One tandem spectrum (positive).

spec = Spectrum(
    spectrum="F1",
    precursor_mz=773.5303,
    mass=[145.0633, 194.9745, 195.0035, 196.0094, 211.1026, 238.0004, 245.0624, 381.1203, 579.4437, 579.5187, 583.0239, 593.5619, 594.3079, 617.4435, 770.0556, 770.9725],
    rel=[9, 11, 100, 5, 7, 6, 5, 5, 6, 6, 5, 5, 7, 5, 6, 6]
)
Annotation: Ion C40H79NaO10P+, likely [M+Na]+ of C40H79O10P; structure open. (p = 0.77). RT = 414 s.
Fragment ions: 195.0035: C3H9NaO6P+

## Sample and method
Acquired on: maXis
Run type: blank
Study: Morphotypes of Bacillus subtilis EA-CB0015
